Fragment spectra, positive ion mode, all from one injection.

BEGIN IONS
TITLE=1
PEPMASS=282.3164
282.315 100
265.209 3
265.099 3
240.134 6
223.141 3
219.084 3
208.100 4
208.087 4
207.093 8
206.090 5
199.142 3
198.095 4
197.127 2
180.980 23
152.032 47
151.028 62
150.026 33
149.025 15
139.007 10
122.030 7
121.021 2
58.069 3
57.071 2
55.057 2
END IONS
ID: Best ion formula, uncertain: C19H40N+. Possibly formed in the source. Retention time: 333 s.

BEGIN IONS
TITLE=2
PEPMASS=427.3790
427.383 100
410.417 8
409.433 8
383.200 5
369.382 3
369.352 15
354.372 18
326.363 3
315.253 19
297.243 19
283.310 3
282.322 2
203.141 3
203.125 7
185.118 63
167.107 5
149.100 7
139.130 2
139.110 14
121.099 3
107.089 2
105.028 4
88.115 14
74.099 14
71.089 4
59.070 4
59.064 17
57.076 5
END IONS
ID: Tentative formulas, best first: C26H51O4+, score 0.14. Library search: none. Retention time: 333 s.

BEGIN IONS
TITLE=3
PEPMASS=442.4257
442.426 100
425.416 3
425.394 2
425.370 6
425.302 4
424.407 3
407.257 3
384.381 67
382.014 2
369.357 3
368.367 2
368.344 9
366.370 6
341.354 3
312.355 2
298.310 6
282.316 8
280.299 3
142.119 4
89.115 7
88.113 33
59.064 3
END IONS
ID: Best ion formula, uncertain: C27H56NO3+. This scan alone may not settle the call. Retention time: 333 s.

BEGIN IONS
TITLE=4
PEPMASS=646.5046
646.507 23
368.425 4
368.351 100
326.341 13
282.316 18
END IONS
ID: Tentative formulas, best first: C39H68NO6+, score 0.56. Under C39H68NO6+: fragment formulas: 368.425 C25H54N+, 368.351 C23H46NO2+, 326.341 C21H44NO+, 282.316 C19H40N+. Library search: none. Retention time: 334 s.

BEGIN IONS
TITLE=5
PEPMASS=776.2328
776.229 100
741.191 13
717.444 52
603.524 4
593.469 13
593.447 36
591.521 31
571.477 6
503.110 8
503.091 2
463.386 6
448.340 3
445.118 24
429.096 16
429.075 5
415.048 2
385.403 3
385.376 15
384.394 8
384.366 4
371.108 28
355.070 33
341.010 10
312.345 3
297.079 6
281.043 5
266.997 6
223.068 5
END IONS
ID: Reads as siloxane background ion. This scan alone may not settle the call. Estimated probability 0.93. Retention time: 335 s.

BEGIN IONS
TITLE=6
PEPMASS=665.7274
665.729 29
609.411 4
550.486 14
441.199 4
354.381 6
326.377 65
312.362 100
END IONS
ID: Tentative formulas, best first: C44H93N2O+, score 0.44. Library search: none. Retention time: 337 s.

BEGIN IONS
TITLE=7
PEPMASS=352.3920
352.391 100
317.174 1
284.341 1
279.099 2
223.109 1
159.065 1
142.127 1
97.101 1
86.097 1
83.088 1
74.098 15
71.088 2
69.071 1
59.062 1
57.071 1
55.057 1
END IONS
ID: By mass alone: 97.101 C7H13+, 86.097 C5H12N+, 69.071 C5H9+, 57.071 C4H9+. No formula scored well. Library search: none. Retention time: 338 s.

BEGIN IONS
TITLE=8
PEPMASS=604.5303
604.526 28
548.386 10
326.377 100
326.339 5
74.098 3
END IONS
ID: Tentative formulas, best first: C38H70NO4+, score 0.47. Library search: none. Retention time: 339 s.

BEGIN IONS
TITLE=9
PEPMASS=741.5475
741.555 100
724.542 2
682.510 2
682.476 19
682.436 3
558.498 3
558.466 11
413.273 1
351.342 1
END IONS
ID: C39H79N2NaO7P+; most likely C39H79N2O7P as [M+Na]+. No structure assigned. This scan alone may not settle the call. Estimated probability 0.71. Retention time: 340 s.
Fragment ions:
741.555 precursor
682.476 C36H70NNaO7P+ (loss of C3H9N)

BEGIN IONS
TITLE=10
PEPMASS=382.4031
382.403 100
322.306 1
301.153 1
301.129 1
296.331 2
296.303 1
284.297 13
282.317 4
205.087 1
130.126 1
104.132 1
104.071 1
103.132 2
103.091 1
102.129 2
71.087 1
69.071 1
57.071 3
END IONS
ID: Best ion formula, uncertain: C25H52NO+. This scan alone may not settle the call. Estimated probability 0.77. Retention time: 340 s.
Fragment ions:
382.403 precursor
296.331 C20H42N+ (loss of C5H10O)
284.297 C18H38NO+ (loss of C7H14)
282.317 C19H40N+
Ranked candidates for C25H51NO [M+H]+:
N-heptyloctadecanamide, CCCCCCCCCCCCCCCCCC(=O)NCCCCCCC (0.07)
N-heptyl-16-methylheptadecanamide, CCCCCCCNC(=O)CCCCCCCCCCCCCCC(C)C (0.03)
not listed (0.90)

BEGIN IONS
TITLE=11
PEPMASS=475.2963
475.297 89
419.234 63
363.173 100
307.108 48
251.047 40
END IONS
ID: [M+H]+ of C28H43O4P; best candidate, uncertain: bis(2,4-ditert-butylphenyl) hydrogen phosphate, CC(C)(C)c1ccc(OP(=O)(O)Oc2ccc(C(C)(C)C)cc2C(C)(C)C)c(C(C)(C)C)c1. Estimated probability 0.59. Retention time: 341 s.
Fragment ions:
475.297 precursor
419.234 C24H36O4P+ (loss of C4H8)
363.173 C20H28O4P+
307.108 C16H20O4P+
251.047 C12H12O4P+
Ranked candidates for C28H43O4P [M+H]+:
bis(2,4-ditert-butylphenyl) hydrogen phosphate, CC(C)(C)c1ccc(OP(=O)(O)Oc2ccc(C(C)(C)C)cc2C(C)(C)C)c(C(C)(C)C)c1 (0.59)
not listed (0.41)

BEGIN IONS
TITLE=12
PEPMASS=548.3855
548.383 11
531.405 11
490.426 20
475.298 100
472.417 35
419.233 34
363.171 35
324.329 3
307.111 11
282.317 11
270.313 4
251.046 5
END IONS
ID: Tentative formulas, best first: C32H55NO4P+, score 0.30. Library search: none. Retention time: 343 s.

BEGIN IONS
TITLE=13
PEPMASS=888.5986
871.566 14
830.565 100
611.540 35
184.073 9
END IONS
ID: C47H87NO12P+; most likely C47H83O12P as [M+NH4]+. No structure assigned. This scan alone may not settle the call. Estimated probability 0.75. Retention time: 345 s.
Fragment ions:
871.566 C47H84O12P+ (loss of NH3)
830.565 C45H83O11P+•
611.540 C41H71O3+
184.073 C5H15NO4P+

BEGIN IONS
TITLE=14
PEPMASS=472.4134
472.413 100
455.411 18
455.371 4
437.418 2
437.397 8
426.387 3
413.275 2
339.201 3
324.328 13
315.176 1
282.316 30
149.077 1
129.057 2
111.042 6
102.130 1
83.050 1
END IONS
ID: Best ion formula, uncertain: C31H54NO2+. This ion alone may not settle the call. Estimated probability 0.76. Retention time: 346 s.
Fragment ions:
472.413 precursor
455.411 C31H53NO+•
324.328 C21H42NO+
282.316 C19H40N+
83.050 C5H7O+

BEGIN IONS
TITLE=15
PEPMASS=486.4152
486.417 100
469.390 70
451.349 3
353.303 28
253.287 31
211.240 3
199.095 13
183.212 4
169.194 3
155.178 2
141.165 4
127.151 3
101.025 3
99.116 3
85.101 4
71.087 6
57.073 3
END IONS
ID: Neutral losses: NH3 to 469.390. By mass alone: 85.101 C6H13+. No formula scored well. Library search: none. Retention time: 346 s.

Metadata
Sample origin: Mus musculus
Treatment: high-fat diet plus streptozotocin
Time: 24 weeks of age
Material: dorsal root ganglia
Strain: C57BL/6
Data set: Metabolomics Workbench ST000676 - GNPS - Effect of high fat diet and streptozotocin treatment on neuropathy
Tags: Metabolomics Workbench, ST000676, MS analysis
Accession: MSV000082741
